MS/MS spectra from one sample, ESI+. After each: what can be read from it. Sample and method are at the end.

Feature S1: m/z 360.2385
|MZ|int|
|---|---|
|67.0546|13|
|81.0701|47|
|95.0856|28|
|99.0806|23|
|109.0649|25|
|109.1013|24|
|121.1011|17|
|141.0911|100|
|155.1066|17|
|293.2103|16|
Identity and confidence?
Ion C18H34NO6+, likely [M+NH4]+ of C18H30O6; structure open. Estimated probability 0.83. Retention 262 s.
Peak assignments: 67.0546 C5H7+ | 81.0701 C6H9+ | 95.0856 C7H11+ | 99.0806 C6H11O+ | 109.0649 C7H9O+ | 109.1013 C8H13+ | 121.1011 C9H13+ | 141.0911 C8H13O2+ | 155.1066 C9H15O2+

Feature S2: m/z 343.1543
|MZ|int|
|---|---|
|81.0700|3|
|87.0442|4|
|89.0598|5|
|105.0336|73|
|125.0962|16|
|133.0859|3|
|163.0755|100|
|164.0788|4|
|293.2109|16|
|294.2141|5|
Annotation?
[M+H]+ of C20H22O5; best candidate, uncertain: Di(propylene glycol) dibenzoate, CC(COCC(C)OC(=O)c1ccccc1)OC(=O)c1ccccc1. Class: Benzene and substituted derivatives. Estimated probability 0.58. Retention 283 s.
Peak assignments: 87.0442 C4H7O2+ | 105.0336 C7H5O+ | 125.0962 C8H13O+ | 163.0755 C10H11O2+ (loss of C10H12O3)
Possible structures for C20H22O5 [M+H]+ (probability): Di(propylene glycol) dibenzoate, CC(COCC(C)OC(=O)c1ccccc1)OC(=O)c1ccccc1: 58% | 2-(2-benzoyloxypropoxy)propyl benzoate, CC(COC(=O)c1ccccc1)OCC(C)OC(=O)c1ccccc1: 11% | 3-(3-benzoyloxypropoxy)propyl benzoate, O=C(OCCCOCCCOC(=O)c1ccccc1)c1ccccc1: 10% | 2-(1-benzoyloxypropan-2-yloxy)propyl benzoate, CC(COC(=O)c1ccccc1)OC(C)COC(=O)c1ccccc1: 9% | other: 12%

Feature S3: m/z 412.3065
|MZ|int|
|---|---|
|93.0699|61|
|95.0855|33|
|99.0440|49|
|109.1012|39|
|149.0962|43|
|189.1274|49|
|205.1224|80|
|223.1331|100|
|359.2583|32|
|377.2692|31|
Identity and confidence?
Best ion formula, uncertain: C23H42NO5+. Estimated probability 0.65. Retention 258 s.
Peak assignments: 93.0699 C7H9+ | 95.0855 C7H11+ | 99.0440 C5H7O2+ | 109.1012 C8H13+ | 149.0962 C10H13O+ | 189.1274 C13H17O+ | 205.1224 C13H17O2+ | 223.1331 C13H19O3+ (loss of C10H23NO2) | 359.2583 C23H35O3+ (loss of 2 H2O + NH3) | 377.2692 C23H37O4+ (loss of H2O + NH3)

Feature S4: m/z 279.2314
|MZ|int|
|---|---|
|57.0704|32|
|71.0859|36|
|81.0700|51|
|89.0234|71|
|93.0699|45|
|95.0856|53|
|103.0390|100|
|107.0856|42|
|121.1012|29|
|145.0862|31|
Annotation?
The ion is C18H31O2+. Estimated probability 0.95. Retention 254 s.
Peak assignments: 57.0704 C4H9+ | 71.0859 C5H11+ | 81.0700 C6H9+ (loss of C12H22O2) | 93.0699 C7H9+ (loss of C11H22O2) | 95.0856 C7H11+ (loss of C11H20O2) | 107.0856 C8H11+ (loss of C10H20O2) | 121.1012 C9H13+ (loss of C9H18O2)

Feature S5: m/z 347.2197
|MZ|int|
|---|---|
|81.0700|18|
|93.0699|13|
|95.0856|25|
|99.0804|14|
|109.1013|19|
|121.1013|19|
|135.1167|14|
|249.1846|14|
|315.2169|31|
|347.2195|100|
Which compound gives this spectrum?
Ion C19H32NaO4+, likely [M+Na]+ of C19H32O4; structure open. This scan alone may not settle the call. Estimated probability 0.74. Retention 253 s.
Peak assignments: 81.0700 C6H9+ | 93.0699 C7H9+ | 95.0856 C7H11+ | 99.0804 C6H11O+ | 109.1013 C8H13+ | 121.1013 C9H13+ | 135.1167 C10H15+ | 249.1846 C16H25O2+ (loss of C3H7NaO2) | 347.2195 C19H32NaO4+ precursor

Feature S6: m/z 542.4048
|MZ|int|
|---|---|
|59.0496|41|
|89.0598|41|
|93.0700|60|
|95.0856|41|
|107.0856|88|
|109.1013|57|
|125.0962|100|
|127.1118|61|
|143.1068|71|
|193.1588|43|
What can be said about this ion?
Tentatively Pseudodehydrothyrsiferol, C=C(CCC(O)C1(C)CCC(C(C)(C)O)O1)C1CCC2OC(C3(C)CCC(C(C)(C)O)O3)CCC2(C)O1 or a related isomer (C30H52O7, [M+NH4]+). Class: Prenol lipids. Estimated probability 0.50. Retention 259 s.
Peak assignments: 59.0496 C3H7O+ | 93.0700 C7H9+ | 95.0856 C7H11+ | 107.0856 C8H11+ | 109.1013 C8H13+ | 125.0962 C8H13O+ | 127.1118 C8H15O+ | 143.1068 C8H15O2+ | 193.1588 C13H21O+
Possible structures for C30H52O7 [M+NH4]+ (probability): Pseudodehydrothyrsiferol, C=C(CCC(O)C1(C)CCC(C(C)(C)O)O1)C1CCC2OC(C3(C)CCC(C(C)(C)O)O3)CCC2(C)O1: 29% | CC(CO)C1CCC(C)(C2CCC(C)(C3CCC(C4(C)CCC(C5(C)CCC(C(C)(C)O)O5)O4)O3)O2)O1: 6% | other: 65%

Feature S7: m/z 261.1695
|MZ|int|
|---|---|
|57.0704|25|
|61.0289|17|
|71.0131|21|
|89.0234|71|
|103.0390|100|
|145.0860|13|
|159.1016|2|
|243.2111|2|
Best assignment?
Ion C13H25O5+, likely [M+H]+ of C13H24O5; structure open. Estimated probability 0.83. Retention 255 s.
Peak assignments: 57.0704 C4H9+ | 61.0289 C2H5O2+ | 71.0131 C3H3O2+ (loss of C10H22O3) | 89.0234 C3H5O3+ (loss of C10H20O2) | 103.0390 C4H7O3+ (loss of C9H18O2) | 145.0860 C7H13O3+ (loss of C6H12O2)

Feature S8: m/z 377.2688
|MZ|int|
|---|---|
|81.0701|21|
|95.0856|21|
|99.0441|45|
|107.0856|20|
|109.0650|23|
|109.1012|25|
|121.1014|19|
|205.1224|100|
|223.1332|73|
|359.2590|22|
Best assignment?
The ion is C23H37O4+. This scan alone may not settle the call. Estimated probability 0.97. Retention 262 s.
Peak assignments: 81.0701 C6H9+ | 95.0856 C7H11+ | 99.0441 C5H7O2+ | 107.0856 C8H11+ | 109.0650 C7H9O+ | 109.1012 C8H13+ | 121.1014 C9H13+ | 205.1224 C13H17O2+ (loss of C10H20O2) | 223.1332 C13H19O3+ (loss of C10H18O) | 359.2590 C23H35O3+ (loss of H2O)

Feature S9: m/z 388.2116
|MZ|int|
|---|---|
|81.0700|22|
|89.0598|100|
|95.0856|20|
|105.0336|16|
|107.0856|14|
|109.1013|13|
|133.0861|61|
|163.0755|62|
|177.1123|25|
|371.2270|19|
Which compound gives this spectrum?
Best ion formula, uncertain: C22H30NO5+. This scan alone may not settle the call. Estimated probability 0.74. Retention 265 s.
Peak assignments: 81.0700 C6H9+ | 95.0856 C7H11+ | 105.0336 C7H5O+ | 107.0856 C8H11+ | 109.1013 C8H13+ | 163.0755 C10H11O2+

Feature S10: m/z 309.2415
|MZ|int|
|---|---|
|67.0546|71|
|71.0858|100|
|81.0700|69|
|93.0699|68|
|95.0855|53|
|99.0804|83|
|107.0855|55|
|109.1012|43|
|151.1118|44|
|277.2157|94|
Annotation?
Tentatively the lipid FA 18:3;O methyl ester (C19H32O3, [M+H]+). Estimated probability 0.62. Retention 276 s.
Peak assignments: 67.0546 C5H7+ | 71.0858 C5H11+ | 81.0700 C6H9+ | 93.0699 C7H9+ | 95.0855 C7H11+ | 99.0804 C6H11O+ | 107.0855 C8H11+ | 109.1012 C8H13+ | 151.1118 C10H15O+ (loss of C9H18O2) | 277.2157 C18H29O2+ (loss of CH4O)

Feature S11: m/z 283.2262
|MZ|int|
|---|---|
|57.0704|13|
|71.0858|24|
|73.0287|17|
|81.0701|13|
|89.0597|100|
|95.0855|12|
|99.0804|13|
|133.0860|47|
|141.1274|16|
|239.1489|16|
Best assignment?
Ion C17H31O3+, likely [M+H]+ of C17H30O3; structure open. Estimated probability 0.77. Retention 259 s.
Peak assignments: 57.0704 C4H9+ | 71.0858 C5H11+ | 73.0287 C3H5O2+ | 81.0701 C6H9+ | 95.0855 C7H11+ (loss of C10H20O3) | 99.0804 C6H11O+ (loss of C11H20O2) | 141.1274 C9H17O+ (loss of C8H14O2)

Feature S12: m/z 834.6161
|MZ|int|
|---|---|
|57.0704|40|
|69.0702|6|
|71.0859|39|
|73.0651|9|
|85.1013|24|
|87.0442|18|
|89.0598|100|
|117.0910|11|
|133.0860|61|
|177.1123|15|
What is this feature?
Ion C41H88NO15+, likely [M+NH4]+ of C41H84O15; structure open. Class: Organooxygen compounds. Estimated probability 0.83. Retention 285 s.
Peak assignments: 57.0704 C4H9+ | 69.0702 C5H9+ | 71.0859 C5H11+ | 73.0651 C4H9O+ | 85.1013 C6H13+ | 87.0442 C4H7O2+ | 89.0598 C4H9O2+ | 117.0910 C6H13O2+ | 133.0860 C6H13O3+ | 177.1123 C8H17O4+
Possible structures for C41H84O15 [M+NH4]+ (probability): CCCCCCCCCCCCCOCCOCCOCCOCCOCCOCCOCCOCCOCCOCCOCCOCCOCCOCCO: 28% | CC(C)CCCCCCCCCCOCCOCCOCCOCCOCCOCCOCCOCCOCCOCCOCCOCCOCCOCCO: 6% | other: 66%

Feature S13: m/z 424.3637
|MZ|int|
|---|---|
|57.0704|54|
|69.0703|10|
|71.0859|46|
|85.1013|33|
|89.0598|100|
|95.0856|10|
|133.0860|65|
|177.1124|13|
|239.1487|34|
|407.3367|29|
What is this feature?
Tentatively Laureth-5, CCCCCCCCCCCCOCCOCCOCCOCCOCCO or a related isomer (C22H46O6, [M+NH4]+). Class: Organooxygen compounds. Estimated probability 0.67. Retention 283 s.
Peak assignments: 57.0704 C4H9+ | 69.0703 C5H9+ | 71.0859 C5H11+ | 85.1013 C6H13+ | 95.0856 C7H11+ | 239.1487 C10H23O6+ (loss of C12H27N) | 407.3367 C22H47O6+ (loss of NH3)
Possible structures for C22H46O6 [M+NH4]+ (probability): Laureth-5, CCCCCCCCCCCCOCCOCCOCCOCCOCCO: 67% | CCCCCC(C)CCCCCOCCOCCOCCOCCOCCO: 7% | CCCCCCCCC(C)CCOCCOCCOCCOCCOCCO: 6% | CCCCCCC(C)CCCCOCCOCCOCCOCCOCCO: 3% | other: 17%

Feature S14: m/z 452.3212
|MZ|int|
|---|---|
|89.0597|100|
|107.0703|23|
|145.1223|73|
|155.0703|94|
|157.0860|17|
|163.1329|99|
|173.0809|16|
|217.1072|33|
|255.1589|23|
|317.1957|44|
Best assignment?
[M+NH4]+ of C22H42O8, probably Bis[2-(2-butoxyethoxy)ethyl] hexandioate, CCCCOCCOCCOC(=O)CCCCC(=O)OCCOCCOCCCC. Estimated probability 0.71. Retention 267 s.
Peak assignments: 89.0597 C4H9O2+ | 107.0703 C4H11O3+ | 145.1223 C8H17O2+ | 155.0703 C8H11O3+ | 157.0860 C8H13O3+ | 163.1329 C8H19O3+ | 173.0809 C8H13O4+ | 217.1072 C10H17O5+
Possible structures for C22H42O8 [M+NH4]+ (probability): Bis[2-(2-butoxyethoxy)ethyl] hexandioate, CCCCOCCOCCOC(=O)CCCCC(=O)OCCOCCOCCCC: 71% | bis[2-(2-butoxyethoxy)ethyl] 2-propylpropanedioate, CCCCOCCOCCOC(=O)C(CCC)C(=O)OCCOCCOCCCC: 3% | other: 26%

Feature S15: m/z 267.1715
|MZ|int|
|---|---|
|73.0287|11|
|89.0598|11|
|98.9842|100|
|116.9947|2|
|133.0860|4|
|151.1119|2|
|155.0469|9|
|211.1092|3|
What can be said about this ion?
Candidate ion formulas, none certain: C12H28O4P+ (87% of fragment height). Top candidate: [M+H]+ of C12H27O4P. Assuming C12H28O4P+: fragments: 155.0469 C4H12O4P+, 98.9842 H4O4P+. Retention 260 s.

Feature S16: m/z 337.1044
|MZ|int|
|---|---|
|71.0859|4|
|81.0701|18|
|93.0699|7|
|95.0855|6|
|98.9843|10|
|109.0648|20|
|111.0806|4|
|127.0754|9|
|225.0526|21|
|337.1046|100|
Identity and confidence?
Ion C18H18NaO5+, likely [M+Na]+ of C18H18O5; structure open. This scan alone may not settle the call. Estimated probability 0.72. Retention 254 s.
Peak assignments: 71.0859 C5H11+ | 81.0701 C6H9+ | 93.0699 C7H9+ | 95.0855 C7H11+ | 109.0648 C7H9O+ | 111.0806 C7H11O+ | 127.0754 C7H11O2+ | 225.0526 C12H10NaO3+ (loss of C6H8O2) | 337.1046 C18H18NaO5+ precursor

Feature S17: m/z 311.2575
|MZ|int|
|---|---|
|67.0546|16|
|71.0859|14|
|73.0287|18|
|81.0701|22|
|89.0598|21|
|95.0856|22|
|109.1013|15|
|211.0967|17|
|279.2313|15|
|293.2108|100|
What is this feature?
The ion is C19H35O3+. Estimated probability 1.00. Retention 252 s.
Peak assignments: 67.0546 C5H7+ | 71.0859 C5H11+ | 73.0287 C3H5O2+ | 81.0701 C6H9+ | 95.0856 C7H11+ | 109.1013 C8H13+ | 279.2313 C18H31O2+ (loss of CH4O)

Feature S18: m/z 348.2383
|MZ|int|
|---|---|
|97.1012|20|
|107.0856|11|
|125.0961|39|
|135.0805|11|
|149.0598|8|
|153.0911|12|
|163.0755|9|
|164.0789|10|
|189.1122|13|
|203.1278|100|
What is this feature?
Ion C17H34NO6+, likely [M+NH4]+ of C17H30O6; structure open. Estimated probability 0.84. Retention 256 s.
Peak assignments: 97.1012 C7H13+ | 107.0856 C8H11+ | 125.0961 C8H13O+ | 135.0805 C9H11O+ | 149.0598 C9H9O2+ (loss of C8H25NO4) | 153.0911 C9H13O2+ (loss of C8H21NO4) | 163.0755 C10H11O2+ (loss of C7H23NO4) | 189.1122 C9H17O4+ (loss of C8H17NO2) | 203.1278 C10H19O4+ (loss of C7H15NO2)

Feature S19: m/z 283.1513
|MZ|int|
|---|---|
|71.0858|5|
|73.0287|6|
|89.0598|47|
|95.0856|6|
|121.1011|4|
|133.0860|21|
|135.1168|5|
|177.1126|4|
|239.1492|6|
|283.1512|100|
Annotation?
Ion C13H24NaO5+, likely [M+Na]+ of C13H24O5; structure open. Another ion of the same compound would help confirm this. Estimated probability 0.75. Retention 254 s.
Peak assignments: 71.0858 C5H11+ | 73.0287 C3H5O2+ | 89.0598 C4H9O2+ (loss of C9H15NaO3) | 95.0856 C7H11+ (loss of C6H13NaO5) | 121.1011 C9H13+ (loss of C4H11NaO5) | 133.0860 C6H13O3+ (loss of C7H11NaO2) | 135.1168 C10H15+ (loss of C3H9NaO5) | 177.1126 C8H17O4+ (loss of C5H7NaO) | 283.1512 C13H24NaO5+ precursor

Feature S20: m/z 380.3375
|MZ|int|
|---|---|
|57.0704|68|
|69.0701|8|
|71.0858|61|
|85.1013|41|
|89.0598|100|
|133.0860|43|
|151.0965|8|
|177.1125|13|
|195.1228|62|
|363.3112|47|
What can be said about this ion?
[M+NH4]+ of C20H42O5; probably 3,6,9,12-Tetraoxatetracosan-1-ol, CCCCCCCCCCCCOCCOCCOCCOCCO or a near isomer. Class: Organooxygen compounds. Estimated probability 0.78. Retention 283 s.
Peak assignments: 57.0704 C4H9+ | 69.0701 C5H9+ | 71.0858 C5H11+ | 85.1013 C6H13+ | 151.0965 C6H15O4+ | 195.1228 C8H19O5+ (loss of C12H27N) | 363.3112 C20H43O5+ (loss of NH3)
Possible structures for C20H42O5 [M+NH4]+ (probability): 3,6,9,12-Tetraoxatetracosan-1-ol, CCCCCCCCCCCCOCCOCCOCCOCCO: 78% | 2-[2-[2-[2-(5-methylundecoxy)ethoxy]ethoxy]ethoxy]ethanol, CCCCCCC(C)CCCCOCCOCCOCCOCCO: 5% | other: 17%

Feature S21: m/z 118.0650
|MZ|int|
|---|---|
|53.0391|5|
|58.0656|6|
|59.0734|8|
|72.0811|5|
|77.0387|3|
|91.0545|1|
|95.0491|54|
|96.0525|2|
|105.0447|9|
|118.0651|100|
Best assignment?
Best ion formula, uncertain: C8H8N+. Retention 265 s.

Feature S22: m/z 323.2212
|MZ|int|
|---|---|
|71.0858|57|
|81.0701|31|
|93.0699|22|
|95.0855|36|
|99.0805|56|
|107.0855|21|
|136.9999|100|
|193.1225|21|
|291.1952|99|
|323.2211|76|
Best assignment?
The ion is C19H31O4+. Estimated probability 0.97. Retention 261 s.
Peak assignments: 71.0858 C5H11+ | 81.0701 C6H9+ | 93.0699 C7H9+ | 95.0855 C7H11+ | 99.0805 C6H11O+ | 107.0855 C8H11+ | 193.1225 C12H17O2+ (loss of C7H14O2) | 291.1952 C18H27O3+ (loss of CH4O) | 323.2211 C19H31O4+ precursor

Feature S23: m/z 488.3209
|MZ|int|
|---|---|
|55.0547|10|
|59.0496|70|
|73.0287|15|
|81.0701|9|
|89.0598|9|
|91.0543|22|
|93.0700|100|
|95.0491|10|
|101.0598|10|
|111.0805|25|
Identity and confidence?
Best ion formula, uncertain: C25H46NO8+. Another ion of the same compound would help confirm this. Estimated probability 0.77. Retention 265 s.
Peak assignments: 55.0547 C4H7+ | 59.0496 C3H7O+ | 73.0287 C3H5O2+ | 81.0701 C6H9+ | 89.0598 C4H9O2+ | 91.0543 C7H7+ | 93.0700 C7H9+ | 95.0491 C6H7O+ | 101.0598 C5H9O2+ | 111.0805 C7H11O+

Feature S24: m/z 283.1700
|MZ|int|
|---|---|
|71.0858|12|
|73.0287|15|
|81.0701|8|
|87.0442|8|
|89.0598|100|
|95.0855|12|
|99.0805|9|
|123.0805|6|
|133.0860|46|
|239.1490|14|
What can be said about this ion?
Low-mass fragments fit 133.0860 C6H13O3+, 123.0805 C8H11O+, 99.0805 C6H11O+, 95.0855 C7H11+, 89.0598 C4H9O2+, 87.0442 C4H7O2+, 81.0701 C6H9+, 73.0287 C3H5O2+, 71.0858 C5H11+. Possible markers: 133.0860 (polyethylene glycol unit), 89.0598 (polyethylene glycol unit). Retention 260 s.

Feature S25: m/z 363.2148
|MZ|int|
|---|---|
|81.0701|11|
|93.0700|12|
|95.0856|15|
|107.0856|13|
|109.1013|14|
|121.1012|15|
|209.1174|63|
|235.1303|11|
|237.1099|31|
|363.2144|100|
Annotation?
Ion C19H32NaO5+, likely [M+Na]+ of C19H32O5; structure open. This scan alone may not settle the call. Estimated probability 0.88. Retention 251 s.
Peak assignments: 81.0701 C6H9+ | 93.0700 C7H9+ | 95.0856 C7H11+ | 107.0856 C8H11+ | 109.1013 C8H13+ | 121.1012 C9H13+ | 209.1174 C12H17O3+ (loss of C7H15NaO2) | 235.1303 C12H20NaO3+ (loss of C7H12O2) | 237.1099 C11H18NaO4+ (loss of C8H14O) | 363.2144 C19H32NaO5+ precursor

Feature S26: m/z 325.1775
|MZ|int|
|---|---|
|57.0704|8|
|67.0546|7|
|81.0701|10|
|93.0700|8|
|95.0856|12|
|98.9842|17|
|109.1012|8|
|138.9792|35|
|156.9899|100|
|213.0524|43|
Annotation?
Reads as metal adduct ion. Estimated probability 0.69. Retention 263 s.

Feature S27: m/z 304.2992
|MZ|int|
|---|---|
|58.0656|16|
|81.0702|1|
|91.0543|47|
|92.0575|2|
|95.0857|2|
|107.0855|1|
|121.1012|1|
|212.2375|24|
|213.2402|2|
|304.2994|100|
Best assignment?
Tentatively Benzododecinium, CCCCCCCCCCCC[N+](C)(C)Cc1ccccc1 or a related isomer (C21H38N, [M]+). Estimated probability 0.69. Retention 257 s.
Peak assignments: 58.0656 C3H8N+ | 91.0543 C7H7+ | 212.2375 C14H30N+ (loss of C7H8) | 304.2994 C21H38N+ precursor
Possible structures for C21H38N [M]+ (probability): Benzododecinium, CCCCCCCCCCCC[N+](C)(C)Cc1ccccc1: 69% | other: 31%

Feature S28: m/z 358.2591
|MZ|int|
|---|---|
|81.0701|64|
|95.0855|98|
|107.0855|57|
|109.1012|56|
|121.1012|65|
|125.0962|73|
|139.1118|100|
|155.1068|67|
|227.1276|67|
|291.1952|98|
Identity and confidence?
Best ion formula, uncertain: C19H36NO5+. Estimated probability 0.59. Retention 264 s.
Peak assignments: 81.0701 C6H9+ | 95.0855 C7H11+ | 107.0855 C8H11+ | 109.1012 C8H13+ | 121.1012 C9H13+ | 125.0962 C8H13O+ | 139.1118 C9H15O+ | 155.1068 C9H15O2+ | 227.1276 C12H19O4+ (loss of C7H17NO) | 291.1952 C18H27O3+ (loss of CH9NO2)

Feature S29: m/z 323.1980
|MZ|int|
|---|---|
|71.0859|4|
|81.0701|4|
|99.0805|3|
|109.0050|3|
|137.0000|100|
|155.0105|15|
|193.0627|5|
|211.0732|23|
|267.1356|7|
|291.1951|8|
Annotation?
[M+H]+ of C15H31O5P, probably butyl 3-dibutoxyphosphorylpropanoate, CCCCOC(=O)CCP(=O)(OCCCC)OCCCC. Estimated probability 0.71. Retention 260 s.
Peak assignments: 71.0859 C5H11+ | 137.0000 C3H6O4P+ (loss of C12H26O) | 155.0105 C3H8O5P+ (loss of C12H24) | 193.0627 C7H14O4P+ (loss of C8H18O) | 211.0732 C7H16O5P+ (loss of C8H16) | 267.1356 C11H24O5P+ (loss of C4H8)
Possible structures for C15H31O5P [M+H]+ (probability): butyl 3-dibutoxyphosphorylpropanoate, CCCCOC(=O)CCP(=O)(OCCCC)OCCCC: 71% | other: 29%

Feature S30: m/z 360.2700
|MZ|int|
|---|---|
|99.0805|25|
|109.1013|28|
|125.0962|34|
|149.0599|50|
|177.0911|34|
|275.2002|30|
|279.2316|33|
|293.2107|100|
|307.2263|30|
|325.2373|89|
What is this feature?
Low-mass fragments fit 125.0962 C8H13O+, 109.1013 C8H13+, 99.0805 C6H11O+. Retention 254 s.

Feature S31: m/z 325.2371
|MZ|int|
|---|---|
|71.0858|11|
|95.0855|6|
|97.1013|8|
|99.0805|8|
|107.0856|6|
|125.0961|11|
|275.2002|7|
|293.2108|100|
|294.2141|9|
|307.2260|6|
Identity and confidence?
Tentatively the lipid FA 18:3;O2 methyl ester (C19H32O4, [M+H]+). Estimated probability 0.66. Retention 282 s.
Peak assignments: 71.0858 C5H11+ | 95.0855 C7H11+ | 97.1013 C7H13+ | 99.0805 C6H11O+ | 107.0856 C8H11+ | 125.0961 C8H13O+ | 275.2002 C18H27O2+ (loss of CH6O2) | 293.2108 C18H29O3+ (loss of CH4O) | 307.2260 C19H31O3+ (loss of H2O)

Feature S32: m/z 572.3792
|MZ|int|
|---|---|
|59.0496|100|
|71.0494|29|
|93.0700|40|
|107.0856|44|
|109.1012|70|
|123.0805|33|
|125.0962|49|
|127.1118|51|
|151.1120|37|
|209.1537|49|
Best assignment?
Best ion formula, uncertain: C30H54NO9+. Another ion of the same compound would help confirm this. Estimated probability 0.74. Retention 262 s.
Peak assignments: 59.0496 C3H7O+ | 71.0494 C4H7O+ | 93.0700 C7H9+ | 107.0856 C8H11+ | 109.1012 C8H13+ | 123.0805 C8H11O+ | 125.0962 C8H13O+ | 127.1118 C8H15O+ | 151.1120 C10H15O+ | 209.1537 C13H21O2+

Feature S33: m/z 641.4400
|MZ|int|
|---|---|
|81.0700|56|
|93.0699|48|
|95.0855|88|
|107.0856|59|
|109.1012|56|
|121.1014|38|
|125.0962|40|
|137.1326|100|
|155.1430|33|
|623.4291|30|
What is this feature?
The ion is C39H61O7+. This scan alone may not settle the call. Estimated probability 0.93. Retention 263 s.
Peak assignments: 81.0700 C6H9+ | 93.0699 C7H9+ | 95.0855 C7H11+ | 107.0856 C8H11+ | 109.1012 C8H13+ | 121.1014 C9H13+ | 125.0962 C8H13O+ | 137.1326 C10H17+ | 155.1430 C10H19O+ | 623.4291 C39H59O6+ (loss of H2O)

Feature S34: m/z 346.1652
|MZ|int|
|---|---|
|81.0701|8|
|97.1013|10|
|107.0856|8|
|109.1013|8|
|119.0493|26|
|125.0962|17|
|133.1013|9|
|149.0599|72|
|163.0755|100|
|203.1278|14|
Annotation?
Tentatively 2-(2-benzoyloxyethoxy)ethyl 4-methylbenzoate, Cc1ccc(C(=O)OCCOCCOC(=O)c2ccccc2)cc1 or a related isomer (C19H20O5, [M+NH4]+). Estimated probability 0.51. Retention 257 s.
Peak assignments: 81.0701 C6H9+ | 97.1013 C7H13+ | 107.0856 C8H11+ | 109.1013 C8H13+ | 119.0493 C8H7O+ | 125.0962 C8H13O+ | 133.1013 C10H13+ | 149.0599 C9H9O2+ (loss of C10H15NO3) | 163.0755 C10H11O2+ (loss of C9H13NO3) | 203.1278 C10H19O4+ (loss of C9H5NO)
Possible structures for C19H20O5 [M+NH4]+ (probability): 2-(2-benzoyloxyethoxy)ethyl 4-methylbenzoate, Cc1ccc(C(=O)OCCOCCOC(=O)c2ccccc2)cc1: 38% | other: 62%

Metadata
Source given for the study: environmental samples
Acquired on: Q Exactive
Study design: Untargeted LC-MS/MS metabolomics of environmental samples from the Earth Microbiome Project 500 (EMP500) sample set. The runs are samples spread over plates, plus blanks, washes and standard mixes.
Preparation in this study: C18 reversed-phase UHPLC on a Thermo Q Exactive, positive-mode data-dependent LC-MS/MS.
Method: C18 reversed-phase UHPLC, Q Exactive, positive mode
Study: EMP 500 Metabolomics
